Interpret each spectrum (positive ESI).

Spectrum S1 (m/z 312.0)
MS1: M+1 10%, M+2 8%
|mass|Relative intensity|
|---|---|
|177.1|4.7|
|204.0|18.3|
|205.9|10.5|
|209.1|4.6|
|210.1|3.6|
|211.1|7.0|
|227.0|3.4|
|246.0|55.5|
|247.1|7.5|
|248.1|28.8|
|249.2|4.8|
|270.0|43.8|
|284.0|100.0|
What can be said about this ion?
Likely inorganic or metal-containing ion. A better scan would help confirm this. (p = 0.78). It comes off at 205 s. Collision energy 35.

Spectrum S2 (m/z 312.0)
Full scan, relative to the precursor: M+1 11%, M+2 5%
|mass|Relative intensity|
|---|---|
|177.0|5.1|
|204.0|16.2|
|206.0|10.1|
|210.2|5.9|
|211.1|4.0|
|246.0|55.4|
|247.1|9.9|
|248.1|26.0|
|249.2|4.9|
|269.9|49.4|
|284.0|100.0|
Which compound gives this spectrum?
Likely inorganic or metal-containing ion. A better scan would help confirm this. (p = 0.78). It comes off at 201 s. Collision energy 35.

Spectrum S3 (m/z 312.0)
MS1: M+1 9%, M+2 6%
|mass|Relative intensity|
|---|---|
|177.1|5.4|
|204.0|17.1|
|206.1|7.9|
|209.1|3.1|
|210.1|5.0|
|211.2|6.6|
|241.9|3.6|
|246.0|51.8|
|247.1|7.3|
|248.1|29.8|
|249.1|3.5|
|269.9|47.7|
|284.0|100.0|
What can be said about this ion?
Likely inorganic or metal-containing ion. A better scan would help confirm this. (p = 0.78). It comes off at 210 s. Collision energy 35.

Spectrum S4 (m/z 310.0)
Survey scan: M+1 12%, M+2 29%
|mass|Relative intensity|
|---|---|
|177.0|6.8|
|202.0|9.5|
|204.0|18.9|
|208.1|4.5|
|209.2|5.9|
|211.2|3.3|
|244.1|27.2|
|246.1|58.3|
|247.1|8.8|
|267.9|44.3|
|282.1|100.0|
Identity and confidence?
Likely inorganic or metal-containing ion. A better scan would help confirm this. (p = 0.78). It comes off at 203 s. Collision energy 35.

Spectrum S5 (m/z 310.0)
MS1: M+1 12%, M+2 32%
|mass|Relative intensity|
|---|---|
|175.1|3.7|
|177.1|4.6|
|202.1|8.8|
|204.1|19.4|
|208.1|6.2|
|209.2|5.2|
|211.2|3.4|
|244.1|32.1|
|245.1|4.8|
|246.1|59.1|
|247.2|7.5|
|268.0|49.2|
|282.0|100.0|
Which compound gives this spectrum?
Likely inorganic or metal-containing ion. A better scan would help confirm this. (p = 0.78). It comes off at 204 s. Collision energy 35.

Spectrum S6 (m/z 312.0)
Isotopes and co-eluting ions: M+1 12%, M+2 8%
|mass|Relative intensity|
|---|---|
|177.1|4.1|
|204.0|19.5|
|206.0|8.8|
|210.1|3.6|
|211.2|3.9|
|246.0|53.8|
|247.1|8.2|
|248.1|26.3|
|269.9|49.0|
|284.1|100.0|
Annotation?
Likely inorganic or metal-containing ion. A better scan would help confirm this. (p = 0.78). It comes off at 211 s. Collision energy 35.

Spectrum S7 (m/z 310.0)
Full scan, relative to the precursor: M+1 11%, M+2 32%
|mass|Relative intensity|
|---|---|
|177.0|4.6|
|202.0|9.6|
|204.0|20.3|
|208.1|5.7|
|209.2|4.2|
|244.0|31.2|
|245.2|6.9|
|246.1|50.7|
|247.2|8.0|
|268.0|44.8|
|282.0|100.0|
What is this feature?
Likely inorganic or metal-containing ion. A better scan would help confirm this. (p = 0.78). It comes off at 206 s. Collision energy 35.

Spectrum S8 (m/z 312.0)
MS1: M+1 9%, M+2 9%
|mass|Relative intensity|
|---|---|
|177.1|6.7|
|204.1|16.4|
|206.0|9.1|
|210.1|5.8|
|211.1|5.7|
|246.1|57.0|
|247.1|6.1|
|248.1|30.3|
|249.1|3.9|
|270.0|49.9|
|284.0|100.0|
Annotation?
Likely inorganic or metal-containing ion. A better scan would help confirm this. (p = 0.78). It comes off at 208 s. Collision energy 35.

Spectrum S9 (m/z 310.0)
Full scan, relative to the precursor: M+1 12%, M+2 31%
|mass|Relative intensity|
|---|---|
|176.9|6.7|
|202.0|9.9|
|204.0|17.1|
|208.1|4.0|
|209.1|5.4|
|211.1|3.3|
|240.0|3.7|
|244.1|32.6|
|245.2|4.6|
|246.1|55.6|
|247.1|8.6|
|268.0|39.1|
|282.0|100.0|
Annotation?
Likely inorganic or metal-containing ion. A better scan would help confirm this. (p = 0.78). It comes off at 201 s. Collision energy 35.

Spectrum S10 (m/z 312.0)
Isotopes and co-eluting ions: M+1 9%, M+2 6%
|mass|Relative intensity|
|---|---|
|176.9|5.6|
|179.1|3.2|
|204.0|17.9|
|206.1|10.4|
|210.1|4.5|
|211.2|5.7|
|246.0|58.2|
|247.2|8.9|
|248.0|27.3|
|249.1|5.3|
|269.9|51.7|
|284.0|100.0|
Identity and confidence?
Likely inorganic or metal-containing ion. A better scan would help confirm this. (p = 0.78). It comes off at 206 s. Collision energy 35.

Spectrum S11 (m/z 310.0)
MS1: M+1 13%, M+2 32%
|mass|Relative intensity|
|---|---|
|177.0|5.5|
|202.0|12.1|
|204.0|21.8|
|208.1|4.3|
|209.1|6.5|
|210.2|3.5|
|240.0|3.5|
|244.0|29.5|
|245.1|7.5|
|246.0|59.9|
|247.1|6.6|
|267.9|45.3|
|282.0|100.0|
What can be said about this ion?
Likely inorganic or metal-containing ion. A better scan would help confirm this. (p = 0.78). It comes off at 208 s. Collision energy 35.

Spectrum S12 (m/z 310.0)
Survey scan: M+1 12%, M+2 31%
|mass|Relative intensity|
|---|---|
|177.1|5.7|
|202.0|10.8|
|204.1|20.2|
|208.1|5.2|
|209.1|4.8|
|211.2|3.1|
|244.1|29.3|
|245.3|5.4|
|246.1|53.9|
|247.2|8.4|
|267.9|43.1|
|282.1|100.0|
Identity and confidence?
Likely inorganic or metal-containing ion. A better scan would help confirm this. (p = 0.78). It comes off at 211 s. Collision energy 35.

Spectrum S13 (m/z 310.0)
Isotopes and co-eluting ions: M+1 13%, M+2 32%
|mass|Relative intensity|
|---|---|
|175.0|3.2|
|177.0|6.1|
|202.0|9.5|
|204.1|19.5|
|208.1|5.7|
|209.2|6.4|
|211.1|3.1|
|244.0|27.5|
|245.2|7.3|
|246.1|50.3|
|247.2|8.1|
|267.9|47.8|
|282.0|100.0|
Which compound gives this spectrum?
Likely inorganic or metal-containing ion. (p = 0.80). It comes off at 209 s. Collision energy 35.

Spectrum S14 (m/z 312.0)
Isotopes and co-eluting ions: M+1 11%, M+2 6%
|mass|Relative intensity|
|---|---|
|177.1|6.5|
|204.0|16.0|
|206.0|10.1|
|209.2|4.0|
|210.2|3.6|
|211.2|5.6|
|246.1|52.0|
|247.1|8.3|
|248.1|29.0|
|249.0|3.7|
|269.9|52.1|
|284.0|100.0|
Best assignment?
Likely inorganic or metal-containing ion. A better scan would help confirm this. (p = 0.78). It comes off at 203 s. Collision energy 35.

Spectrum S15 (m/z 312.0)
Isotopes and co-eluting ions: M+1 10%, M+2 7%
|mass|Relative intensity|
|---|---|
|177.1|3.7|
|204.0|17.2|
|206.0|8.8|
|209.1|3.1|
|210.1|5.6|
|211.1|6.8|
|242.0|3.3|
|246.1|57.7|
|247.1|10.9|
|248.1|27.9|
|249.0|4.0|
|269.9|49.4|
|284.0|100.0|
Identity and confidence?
Likely inorganic or metal-containing ion. A better scan would help confirm this. (p = 0.78). It comes off at 200 s. Collision energy 35.

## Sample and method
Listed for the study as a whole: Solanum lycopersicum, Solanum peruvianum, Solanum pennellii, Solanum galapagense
Acquired on: LTQ-FT (Thermo Fisher Scientific)
Sample metadata: organism: Solanum habrochaites; tissue: fruit; cultivar: LA1777
Title: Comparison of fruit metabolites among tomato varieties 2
